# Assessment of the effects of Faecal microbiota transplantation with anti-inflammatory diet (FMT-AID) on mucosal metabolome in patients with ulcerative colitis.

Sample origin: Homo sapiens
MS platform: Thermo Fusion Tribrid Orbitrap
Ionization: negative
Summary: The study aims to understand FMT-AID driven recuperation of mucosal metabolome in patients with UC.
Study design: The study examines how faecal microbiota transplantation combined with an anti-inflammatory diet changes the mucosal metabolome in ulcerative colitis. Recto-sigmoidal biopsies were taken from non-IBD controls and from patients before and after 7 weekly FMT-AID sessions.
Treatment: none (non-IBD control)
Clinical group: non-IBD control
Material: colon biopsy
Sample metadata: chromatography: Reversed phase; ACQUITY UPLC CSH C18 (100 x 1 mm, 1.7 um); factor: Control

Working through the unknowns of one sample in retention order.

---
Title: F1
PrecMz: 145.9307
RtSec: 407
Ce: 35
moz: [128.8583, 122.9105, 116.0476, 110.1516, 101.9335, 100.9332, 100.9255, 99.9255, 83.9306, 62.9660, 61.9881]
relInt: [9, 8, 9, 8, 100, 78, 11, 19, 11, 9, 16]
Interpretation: Reads as inorganic or metal-containing ion. (p = 0.80)

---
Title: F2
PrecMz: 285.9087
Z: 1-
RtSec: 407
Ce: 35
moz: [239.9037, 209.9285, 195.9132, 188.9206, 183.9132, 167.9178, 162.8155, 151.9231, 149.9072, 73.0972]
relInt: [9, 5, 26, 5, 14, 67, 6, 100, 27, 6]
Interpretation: Reads as inorganic or metal-containing ion. (p = 0.80)

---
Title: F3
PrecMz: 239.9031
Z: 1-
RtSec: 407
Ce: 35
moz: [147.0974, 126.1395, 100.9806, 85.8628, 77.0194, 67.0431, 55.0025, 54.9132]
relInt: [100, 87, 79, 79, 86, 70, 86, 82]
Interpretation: Reads as inorganic or metal-containing ion. This scan alone may not settle the call. (p = 0.78)

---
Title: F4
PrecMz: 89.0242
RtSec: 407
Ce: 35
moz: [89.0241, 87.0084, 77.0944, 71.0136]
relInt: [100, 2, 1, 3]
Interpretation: Tentative composition C3H5O3-.

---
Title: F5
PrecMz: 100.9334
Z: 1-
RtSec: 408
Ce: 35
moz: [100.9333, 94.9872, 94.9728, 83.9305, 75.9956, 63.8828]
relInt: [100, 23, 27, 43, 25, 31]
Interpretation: Reads as inorganic or metal-containing ion. (p = 0.65)

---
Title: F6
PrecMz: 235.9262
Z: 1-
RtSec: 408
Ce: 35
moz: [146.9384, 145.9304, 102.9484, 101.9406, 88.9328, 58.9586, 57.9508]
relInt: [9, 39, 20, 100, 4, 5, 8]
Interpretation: Reads as inorganic or metal-containing ion. (p = 0.80)

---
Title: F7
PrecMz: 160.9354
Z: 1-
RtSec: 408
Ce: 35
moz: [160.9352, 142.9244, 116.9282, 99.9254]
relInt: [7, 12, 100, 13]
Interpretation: Reads as inorganic or metal-containing ion. (p = 0.80)

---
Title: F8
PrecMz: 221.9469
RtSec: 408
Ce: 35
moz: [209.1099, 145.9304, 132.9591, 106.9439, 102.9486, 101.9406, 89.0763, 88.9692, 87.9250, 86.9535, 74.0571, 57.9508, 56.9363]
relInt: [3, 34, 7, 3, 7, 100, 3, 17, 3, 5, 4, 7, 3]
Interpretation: Reads as inorganic or metal-containing ion. (p = 0.80)

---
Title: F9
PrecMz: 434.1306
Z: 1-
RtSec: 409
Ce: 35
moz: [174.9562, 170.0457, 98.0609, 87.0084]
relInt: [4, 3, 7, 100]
label: [null, null, "C5H8NO-", "C3H3O3-"]
Interpretation: Tentative composition C17H24NO12-. This scan alone may not settle the call. (p = 0.72).
Possible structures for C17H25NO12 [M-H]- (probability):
  CC(=O)NC1C(O)CC(O)(C(=O)O)OC1C(OC(C)=O)C(COC(C)=O)OC(C)=O, p=0.13
  not listed, p=0.87

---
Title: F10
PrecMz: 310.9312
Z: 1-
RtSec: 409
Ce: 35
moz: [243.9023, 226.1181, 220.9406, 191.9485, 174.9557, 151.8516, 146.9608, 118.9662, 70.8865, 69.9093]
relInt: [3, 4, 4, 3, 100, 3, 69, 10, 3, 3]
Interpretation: Reads as inorganic or metal-containing ion. (p = 0.80)

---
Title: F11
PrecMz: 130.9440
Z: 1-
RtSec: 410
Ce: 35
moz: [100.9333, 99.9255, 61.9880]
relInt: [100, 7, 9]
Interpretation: Reads as inorganic or metal-containing ion. (p = 0.80)

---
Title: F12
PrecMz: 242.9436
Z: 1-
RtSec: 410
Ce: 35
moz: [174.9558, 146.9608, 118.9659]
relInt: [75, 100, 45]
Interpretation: Reads as inorganic or metal-containing ion. This scan alone may not settle the call. (p = 0.78)

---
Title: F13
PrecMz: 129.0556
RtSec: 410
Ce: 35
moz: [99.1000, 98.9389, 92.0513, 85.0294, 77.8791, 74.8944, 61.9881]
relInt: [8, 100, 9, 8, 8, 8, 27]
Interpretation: Tentative composition C6H9O3-. This scan alone may not settle the call. Much of the strong signal is not assigned to this ion.

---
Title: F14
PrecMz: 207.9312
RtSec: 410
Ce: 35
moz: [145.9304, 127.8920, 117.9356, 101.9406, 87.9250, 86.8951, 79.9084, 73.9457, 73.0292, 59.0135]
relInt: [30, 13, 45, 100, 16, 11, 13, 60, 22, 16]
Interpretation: Reads as inorganic or metal-containing ion. (p = 0.80)

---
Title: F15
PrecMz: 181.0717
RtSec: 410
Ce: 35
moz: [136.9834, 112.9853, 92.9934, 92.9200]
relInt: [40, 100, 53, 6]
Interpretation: Tentative composition C6H13O6-. Much of the strong signal is not assigned to this ion. The spectrum may be mixed.

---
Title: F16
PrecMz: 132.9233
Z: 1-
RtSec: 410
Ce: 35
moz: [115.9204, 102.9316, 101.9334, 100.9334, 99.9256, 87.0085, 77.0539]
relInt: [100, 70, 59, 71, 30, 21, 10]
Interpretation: Reads as inorganic or metal-containing ion. (p = 0.80)

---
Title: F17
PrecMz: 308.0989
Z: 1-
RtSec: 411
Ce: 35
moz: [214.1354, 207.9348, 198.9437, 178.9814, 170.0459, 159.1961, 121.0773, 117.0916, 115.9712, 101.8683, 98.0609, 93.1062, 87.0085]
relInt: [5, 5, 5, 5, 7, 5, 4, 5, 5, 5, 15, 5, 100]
label: [null, null, null, null, "C7H8NO4-", null, null, "C6H13O2-", null, null, "C5H8NO-", null, "C3H3O3-"]
Interpretation: [M-H]- of C11H19NO9, probably N-acetylneuraminate, CC(=O)NC1C(O)CC(O)(C(=O)O)OC1C(O)C(O)CO. Likely class: Organooxygen compounds. This scan alone may not settle the call. (p = 0.75).
Possible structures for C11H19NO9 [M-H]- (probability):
  N-acetylneuraminate, CC(=O)NC1C(O)CC(O)(C(=O)O)OC1C(O)C(O)CO, p=0.75
  Aceneuramic acid, CC(=O)NC(C(O)CC(=O)C(=O)O)C(O)C(O)C(O)CO, p=0.05
  not listed, p=0.20

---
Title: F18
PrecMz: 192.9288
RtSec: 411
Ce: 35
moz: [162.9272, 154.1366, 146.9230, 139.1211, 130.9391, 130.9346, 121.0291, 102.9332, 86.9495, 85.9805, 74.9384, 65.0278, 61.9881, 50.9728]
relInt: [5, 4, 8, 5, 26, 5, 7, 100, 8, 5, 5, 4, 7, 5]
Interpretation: Reads as inorganic or metal-containing ion. (p = 0.80)

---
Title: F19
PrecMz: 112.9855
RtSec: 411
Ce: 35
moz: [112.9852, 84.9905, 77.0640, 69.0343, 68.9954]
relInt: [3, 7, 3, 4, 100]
label: ["C2F3O2- (precursor)", "CF3O- (loss of CO)", null, null, "CF3- (loss of CO2)"]
Interpretation: [M-H]- of C2HF3O2, probably Trifluoroacetic acid, O=C(O)C(F)(F)F. Likely class: Carboxylic acids and derivatives. (p = 0.81).
Possible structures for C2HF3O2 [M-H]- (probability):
  Trifluoroacetic acid, O=C(O)C(F)(F)F, p=0.81
  not listed, p=0.19

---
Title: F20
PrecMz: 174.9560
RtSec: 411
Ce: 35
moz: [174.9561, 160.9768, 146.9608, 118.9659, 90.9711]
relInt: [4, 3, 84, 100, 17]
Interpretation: Likely calcium adduct ion: CaC3H3O6-. (p = 0.89)

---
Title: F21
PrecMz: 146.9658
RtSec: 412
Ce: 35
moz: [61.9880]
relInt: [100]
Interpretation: Reads as inorganic or metal-containing ion. This scan alone may not settle the call. (p = 0.78)

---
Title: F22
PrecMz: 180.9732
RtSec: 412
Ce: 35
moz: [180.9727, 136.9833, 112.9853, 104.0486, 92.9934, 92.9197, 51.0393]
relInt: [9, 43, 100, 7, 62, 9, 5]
label: ["C3HF3NaO4- (precursor)", "C2HF3NaO2- (loss of CO2)", "C2F3O2- (loss of CHNaO2)", null, null, null, null]
Interpretation: [M-H+HCOONa]- of C2HF3O2, probably Trifluoroacetic acid, O=C(O)C(F)(F)F. Likely class: Carboxylic acids and derivatives. Another ion of the same compound would help confirm this. (p = 0.76) The spectrum may be mixed.
